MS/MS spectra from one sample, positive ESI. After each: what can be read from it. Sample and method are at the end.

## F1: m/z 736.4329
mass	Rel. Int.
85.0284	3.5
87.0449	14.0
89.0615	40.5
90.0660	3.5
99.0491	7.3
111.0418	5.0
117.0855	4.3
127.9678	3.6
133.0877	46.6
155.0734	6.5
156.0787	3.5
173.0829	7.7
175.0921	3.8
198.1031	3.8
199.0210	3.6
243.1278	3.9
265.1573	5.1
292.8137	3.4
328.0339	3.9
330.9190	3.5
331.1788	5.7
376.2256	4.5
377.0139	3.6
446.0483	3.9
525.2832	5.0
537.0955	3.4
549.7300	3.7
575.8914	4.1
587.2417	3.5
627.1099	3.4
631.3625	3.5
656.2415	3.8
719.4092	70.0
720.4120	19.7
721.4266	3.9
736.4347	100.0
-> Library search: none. No formula scored well. Neutral losses: NH3 to 719.4092. Observed at 273 s.

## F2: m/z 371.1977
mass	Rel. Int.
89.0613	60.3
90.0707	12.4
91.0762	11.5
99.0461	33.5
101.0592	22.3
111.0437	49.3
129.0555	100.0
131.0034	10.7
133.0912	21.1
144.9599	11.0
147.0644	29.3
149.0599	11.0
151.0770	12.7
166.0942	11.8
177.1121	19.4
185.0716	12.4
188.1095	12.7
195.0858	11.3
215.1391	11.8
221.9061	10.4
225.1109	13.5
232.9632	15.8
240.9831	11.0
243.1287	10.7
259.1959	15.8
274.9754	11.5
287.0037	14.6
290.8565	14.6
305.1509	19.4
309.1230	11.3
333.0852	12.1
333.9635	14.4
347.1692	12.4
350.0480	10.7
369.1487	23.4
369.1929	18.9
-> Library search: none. No formula scored well. Observed at 273 s.

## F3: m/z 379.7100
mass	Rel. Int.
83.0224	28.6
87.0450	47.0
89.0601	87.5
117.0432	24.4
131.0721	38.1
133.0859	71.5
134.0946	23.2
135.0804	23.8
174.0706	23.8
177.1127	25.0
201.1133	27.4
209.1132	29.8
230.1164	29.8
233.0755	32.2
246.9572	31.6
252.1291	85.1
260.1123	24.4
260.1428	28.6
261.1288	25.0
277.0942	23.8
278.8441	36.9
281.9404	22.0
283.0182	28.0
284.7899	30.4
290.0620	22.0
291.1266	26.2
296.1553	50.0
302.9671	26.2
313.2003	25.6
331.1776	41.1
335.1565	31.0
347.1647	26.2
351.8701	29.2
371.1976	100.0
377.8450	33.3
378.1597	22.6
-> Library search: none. No formula scored well. Observed at 273 s.

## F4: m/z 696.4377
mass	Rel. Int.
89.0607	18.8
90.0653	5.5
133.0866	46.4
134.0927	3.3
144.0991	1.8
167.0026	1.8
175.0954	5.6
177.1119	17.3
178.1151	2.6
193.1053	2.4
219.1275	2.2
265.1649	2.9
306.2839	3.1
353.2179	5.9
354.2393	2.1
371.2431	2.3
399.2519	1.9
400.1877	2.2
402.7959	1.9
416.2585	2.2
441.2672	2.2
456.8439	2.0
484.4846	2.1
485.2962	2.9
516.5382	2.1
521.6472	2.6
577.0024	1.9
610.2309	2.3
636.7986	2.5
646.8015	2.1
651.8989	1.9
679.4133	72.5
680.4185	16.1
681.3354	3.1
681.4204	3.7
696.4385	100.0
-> Likely HO-PEG15-OH, OCCOCCOCCOCCOCCOCCOCCOCCOCCOCCOCCOCCOCCOCCOCCO (C30H62O16, [M+NH4]+). This scan alone may not settle the call. Confidence 0.87. Observed at 274 s.
Ranked candidates for C30H62O16 [M+NH4]+: 87% HO-PEG15-OH, OCCOCCOCCOCCOCCOCCOCCOCCOCCOCCOCCOCCOCCOCCOCCO; 13% not listed

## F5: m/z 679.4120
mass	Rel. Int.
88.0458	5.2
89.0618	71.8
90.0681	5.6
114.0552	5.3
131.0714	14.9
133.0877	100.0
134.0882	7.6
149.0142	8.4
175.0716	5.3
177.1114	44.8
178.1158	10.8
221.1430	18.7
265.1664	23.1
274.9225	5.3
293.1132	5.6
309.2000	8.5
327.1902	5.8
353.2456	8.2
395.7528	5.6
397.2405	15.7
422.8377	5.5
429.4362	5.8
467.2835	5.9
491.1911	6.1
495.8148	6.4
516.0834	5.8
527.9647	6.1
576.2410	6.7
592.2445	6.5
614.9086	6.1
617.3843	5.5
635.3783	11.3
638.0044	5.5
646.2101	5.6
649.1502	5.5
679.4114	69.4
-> Ion formula probably C30H63O16+. This scan alone may not settle the call. Much of the strong signal is not assigned to this ion. Observed at 274 s.

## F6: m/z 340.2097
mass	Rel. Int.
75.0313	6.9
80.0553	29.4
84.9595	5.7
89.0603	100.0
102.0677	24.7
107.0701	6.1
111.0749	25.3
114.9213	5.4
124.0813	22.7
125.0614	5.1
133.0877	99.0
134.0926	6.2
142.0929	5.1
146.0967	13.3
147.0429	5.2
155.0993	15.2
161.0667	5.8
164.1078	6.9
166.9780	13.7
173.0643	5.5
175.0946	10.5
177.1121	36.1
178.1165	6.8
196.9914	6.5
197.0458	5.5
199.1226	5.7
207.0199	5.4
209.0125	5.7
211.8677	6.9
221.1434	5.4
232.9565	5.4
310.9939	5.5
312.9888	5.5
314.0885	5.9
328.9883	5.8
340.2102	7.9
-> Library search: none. No formula scored well. Observed at 275 s.

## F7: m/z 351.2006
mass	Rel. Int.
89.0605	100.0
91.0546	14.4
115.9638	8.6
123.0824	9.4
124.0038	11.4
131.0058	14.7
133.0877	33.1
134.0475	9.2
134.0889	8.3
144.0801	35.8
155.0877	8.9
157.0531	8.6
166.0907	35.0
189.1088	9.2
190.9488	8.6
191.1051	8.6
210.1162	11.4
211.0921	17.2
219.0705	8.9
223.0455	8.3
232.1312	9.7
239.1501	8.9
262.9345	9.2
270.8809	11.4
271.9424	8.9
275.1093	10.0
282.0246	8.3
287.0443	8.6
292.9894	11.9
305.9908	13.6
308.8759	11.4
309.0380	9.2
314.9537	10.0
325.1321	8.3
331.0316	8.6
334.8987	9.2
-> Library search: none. No formula scored well. Observed at 275 s.

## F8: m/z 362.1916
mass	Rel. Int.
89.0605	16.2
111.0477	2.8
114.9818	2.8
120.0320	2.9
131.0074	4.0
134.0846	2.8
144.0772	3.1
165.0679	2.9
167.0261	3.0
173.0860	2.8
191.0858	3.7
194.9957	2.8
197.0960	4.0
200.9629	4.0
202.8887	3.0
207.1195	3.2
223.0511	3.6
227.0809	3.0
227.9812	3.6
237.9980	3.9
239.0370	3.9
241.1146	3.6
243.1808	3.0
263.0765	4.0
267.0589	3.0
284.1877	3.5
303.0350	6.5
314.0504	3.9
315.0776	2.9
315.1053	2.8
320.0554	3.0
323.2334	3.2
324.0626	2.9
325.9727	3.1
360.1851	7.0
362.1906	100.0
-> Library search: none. No formula scored well. Observed at 275 s.

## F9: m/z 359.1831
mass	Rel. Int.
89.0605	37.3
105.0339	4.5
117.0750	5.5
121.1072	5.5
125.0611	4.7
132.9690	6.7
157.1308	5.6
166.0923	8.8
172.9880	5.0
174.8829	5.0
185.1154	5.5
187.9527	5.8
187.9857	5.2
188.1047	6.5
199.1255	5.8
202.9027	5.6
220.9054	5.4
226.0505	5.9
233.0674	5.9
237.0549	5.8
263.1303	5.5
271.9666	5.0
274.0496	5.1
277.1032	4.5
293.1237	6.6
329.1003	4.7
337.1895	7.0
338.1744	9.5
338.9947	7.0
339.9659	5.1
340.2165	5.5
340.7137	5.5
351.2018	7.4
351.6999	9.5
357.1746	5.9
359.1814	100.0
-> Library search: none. No formula scored well. Observed at 275 s.

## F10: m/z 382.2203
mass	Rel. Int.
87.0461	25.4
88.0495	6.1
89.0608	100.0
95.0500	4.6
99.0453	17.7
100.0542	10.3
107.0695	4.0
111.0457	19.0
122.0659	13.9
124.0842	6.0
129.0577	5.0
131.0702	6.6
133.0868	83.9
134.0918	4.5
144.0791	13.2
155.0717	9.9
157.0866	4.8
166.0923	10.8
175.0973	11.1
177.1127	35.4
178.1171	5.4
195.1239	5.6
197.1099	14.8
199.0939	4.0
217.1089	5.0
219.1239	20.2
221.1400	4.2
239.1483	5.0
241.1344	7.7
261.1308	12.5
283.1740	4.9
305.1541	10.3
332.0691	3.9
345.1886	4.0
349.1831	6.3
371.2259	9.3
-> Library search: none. No formula scored well. Observed at 277 s.

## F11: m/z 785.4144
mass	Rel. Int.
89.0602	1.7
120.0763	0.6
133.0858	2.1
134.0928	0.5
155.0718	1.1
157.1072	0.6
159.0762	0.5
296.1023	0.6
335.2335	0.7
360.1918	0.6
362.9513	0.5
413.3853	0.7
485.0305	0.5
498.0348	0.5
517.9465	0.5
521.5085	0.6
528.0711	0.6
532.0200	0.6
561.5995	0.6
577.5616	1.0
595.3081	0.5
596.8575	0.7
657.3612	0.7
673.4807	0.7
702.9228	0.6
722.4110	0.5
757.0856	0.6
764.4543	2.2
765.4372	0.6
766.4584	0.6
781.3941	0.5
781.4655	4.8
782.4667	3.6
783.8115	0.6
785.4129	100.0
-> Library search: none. No formula scored well. Observed at 277 s.

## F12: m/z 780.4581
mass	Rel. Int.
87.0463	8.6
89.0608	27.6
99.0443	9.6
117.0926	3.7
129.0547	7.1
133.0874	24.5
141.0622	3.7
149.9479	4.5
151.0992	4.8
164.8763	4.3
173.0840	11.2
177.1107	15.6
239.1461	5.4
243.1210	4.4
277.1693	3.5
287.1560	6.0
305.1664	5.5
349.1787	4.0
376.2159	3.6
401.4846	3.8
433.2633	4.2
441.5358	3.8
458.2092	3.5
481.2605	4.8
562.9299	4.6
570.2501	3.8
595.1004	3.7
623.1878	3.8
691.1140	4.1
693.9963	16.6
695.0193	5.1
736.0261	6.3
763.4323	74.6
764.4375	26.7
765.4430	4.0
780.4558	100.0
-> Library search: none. No formula scored well. Observed at 277 s.

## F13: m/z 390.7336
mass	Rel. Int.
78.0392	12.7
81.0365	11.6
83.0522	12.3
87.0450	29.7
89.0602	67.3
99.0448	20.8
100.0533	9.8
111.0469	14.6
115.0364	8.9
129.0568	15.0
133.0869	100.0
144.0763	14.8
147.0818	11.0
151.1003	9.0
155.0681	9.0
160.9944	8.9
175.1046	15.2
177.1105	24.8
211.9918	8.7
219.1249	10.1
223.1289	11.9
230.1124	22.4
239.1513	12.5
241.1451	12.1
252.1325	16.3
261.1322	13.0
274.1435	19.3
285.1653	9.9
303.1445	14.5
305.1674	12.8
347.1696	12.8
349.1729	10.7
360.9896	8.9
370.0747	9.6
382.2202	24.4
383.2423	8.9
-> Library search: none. No formula scored well. Observed at 278 s.

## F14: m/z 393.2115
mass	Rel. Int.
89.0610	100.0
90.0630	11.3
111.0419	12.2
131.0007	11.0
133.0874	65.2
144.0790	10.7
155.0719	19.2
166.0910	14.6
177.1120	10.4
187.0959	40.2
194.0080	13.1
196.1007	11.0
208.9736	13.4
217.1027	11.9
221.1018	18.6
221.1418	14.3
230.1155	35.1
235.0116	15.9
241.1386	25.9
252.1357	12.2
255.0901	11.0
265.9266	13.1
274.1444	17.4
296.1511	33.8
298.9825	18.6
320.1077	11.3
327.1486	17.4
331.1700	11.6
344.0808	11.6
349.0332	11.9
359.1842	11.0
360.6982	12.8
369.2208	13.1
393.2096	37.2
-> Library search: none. No formula scored well. Observed at 278 s.

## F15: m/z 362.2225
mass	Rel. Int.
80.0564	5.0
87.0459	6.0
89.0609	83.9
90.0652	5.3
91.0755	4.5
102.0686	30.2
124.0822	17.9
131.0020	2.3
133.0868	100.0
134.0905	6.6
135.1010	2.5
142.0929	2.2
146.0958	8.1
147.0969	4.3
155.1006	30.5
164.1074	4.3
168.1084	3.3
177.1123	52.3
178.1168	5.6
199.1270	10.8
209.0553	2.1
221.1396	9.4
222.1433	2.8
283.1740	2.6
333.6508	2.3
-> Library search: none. No formula scored well. Observed at 279 s.

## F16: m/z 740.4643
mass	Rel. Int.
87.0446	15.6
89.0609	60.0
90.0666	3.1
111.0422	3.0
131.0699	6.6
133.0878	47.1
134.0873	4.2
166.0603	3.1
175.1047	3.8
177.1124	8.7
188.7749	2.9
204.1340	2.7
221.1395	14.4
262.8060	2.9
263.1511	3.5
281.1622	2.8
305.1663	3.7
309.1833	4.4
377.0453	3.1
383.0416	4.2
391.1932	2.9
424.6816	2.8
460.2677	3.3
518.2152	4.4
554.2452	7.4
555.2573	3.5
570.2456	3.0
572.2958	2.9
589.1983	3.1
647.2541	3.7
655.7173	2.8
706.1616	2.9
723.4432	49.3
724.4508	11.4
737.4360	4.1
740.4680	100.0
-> Tentatively HO-PEG16-OH, OCCOCCOCCOCCOCCOCCOCCOCCOCCOCCOCCOCCOCCOCCOCCOCCO (C32H66O17, [M+NH4]+). Confidence 0.63. Observed at 279 s.
Ranked candidates for C32H66O17 [M+NH4]+: 63% HO-PEG16-OH, OCCOCCOCCOCCOCCOCCOCCOCCOCCOCCOCCOCCOCCOCCOCCOCCO; 37% not listed

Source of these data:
Source: Mus musculus
Acquired on: maXis 4G
Preparation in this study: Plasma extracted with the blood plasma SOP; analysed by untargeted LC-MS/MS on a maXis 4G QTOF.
This injection: group: germ-free mouse
Dataset: Nobel twin study blood plasma
Keywords: blood, serum, twins, NAFLD, Cirrhosis
